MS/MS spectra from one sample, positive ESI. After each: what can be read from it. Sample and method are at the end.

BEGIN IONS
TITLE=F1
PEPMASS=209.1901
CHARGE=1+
55.055 37 C4H7+
57.070 29 C4H9+
67.055 23 C5H7+
69.071 100 C5H9+
79.055 16 C6H7+
81.070 40 C6H9+
83.086 43 C6H11+
85.065 13 C5H9O+
93.070 32 C7H9+
95.086 51 C7H11+
97.065 18 C6H9O+
97.101 21 C7H13+
107.086 38 C8H11+
109.102 40 C8H13+
111.117 15 C8H15+ loss of C6H10O
117.960 40
121.102 53 C9H13+ loss of C5H12O
123.117 15 C9H15+ loss of C5H10O
135.117 35 C10H15+ loss of C4H10O
149.132 21 C11H17+ loss of C3H8O
191.180 43 C14H23+ loss of H2O
209.188 50
END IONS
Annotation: A weak lead: FA 14:1, C14H26O2, [M+H-H2O]+. Observed at 9.4 min.

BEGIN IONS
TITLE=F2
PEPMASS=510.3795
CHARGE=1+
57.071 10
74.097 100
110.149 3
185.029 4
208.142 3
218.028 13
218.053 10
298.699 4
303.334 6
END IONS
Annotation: By mass alone: 74.097 C4H12N+, 57.071 C4H9+. Observed at 9.5 min.

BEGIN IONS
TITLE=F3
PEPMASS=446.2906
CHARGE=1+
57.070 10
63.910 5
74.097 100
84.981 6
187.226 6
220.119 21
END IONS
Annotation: By mass alone: 74.097 C4H12N+, 57.070 C4H9+. Observed at 9.5 min.

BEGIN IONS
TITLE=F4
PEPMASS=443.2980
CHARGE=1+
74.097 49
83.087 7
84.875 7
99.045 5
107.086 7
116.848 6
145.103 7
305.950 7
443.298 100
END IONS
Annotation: By mass alone: 107.086 C8H11+, 99.045 C5H7O2+, 74.097 C4H12N+. Observed at 9.5 min.

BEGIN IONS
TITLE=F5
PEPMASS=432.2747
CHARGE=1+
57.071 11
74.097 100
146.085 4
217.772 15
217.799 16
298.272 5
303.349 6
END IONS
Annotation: By mass alone: 74.097 C4H12N+. Candidate ion formulas, none certain: C25H38NO5+ 0.28. Observed at 9.5 min.

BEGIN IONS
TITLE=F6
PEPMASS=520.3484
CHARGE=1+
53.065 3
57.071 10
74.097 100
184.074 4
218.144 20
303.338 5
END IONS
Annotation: By mass alone: 74.097 C4H12N+, 57.071 C4H9+. Observed at 9.5 min.

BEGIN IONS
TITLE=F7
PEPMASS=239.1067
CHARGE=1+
55.055 5 C4H7+
57.071 5 C4H9+
69.071 9 C5H9+
81.070 4
83.050 4 C5H7O+
95.086 5
105.034 6 C7H5O+
133.028 4
161.060 100 C10H9O2+ loss of C6H6
167.085 9 C13H11+ loss of C3H4O2
169.101 8 C13H13+ loss of C3H2O2
179.086 4
183.081 8 C13H11O+ loss of C3H4O
193.102 4 C15H13+ loss of CH2O2
197.096 14 C14H13O+ loss of C2H2O
206.109 7
209.096 4
210.067 22 C14H10O2+•
221.096 18 C16H13O+ loss of H2O
221.133 4
224.120 12
239.107 61 precursor
END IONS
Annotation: Ion C16H15O2+, likely [M+H]+ of C16H14O2; structure open. Observed at 9.6 min.

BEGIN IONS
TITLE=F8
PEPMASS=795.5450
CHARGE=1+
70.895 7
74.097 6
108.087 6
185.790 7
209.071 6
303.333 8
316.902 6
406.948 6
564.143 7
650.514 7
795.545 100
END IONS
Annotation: Ion formula C39H80NaO14+; adduct and structure open. Another ion of the same compound would help confirm this. Observed at 9.7 min.

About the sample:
Source given for the study: environmental samples
Acquired on: Q Exactive
Sample: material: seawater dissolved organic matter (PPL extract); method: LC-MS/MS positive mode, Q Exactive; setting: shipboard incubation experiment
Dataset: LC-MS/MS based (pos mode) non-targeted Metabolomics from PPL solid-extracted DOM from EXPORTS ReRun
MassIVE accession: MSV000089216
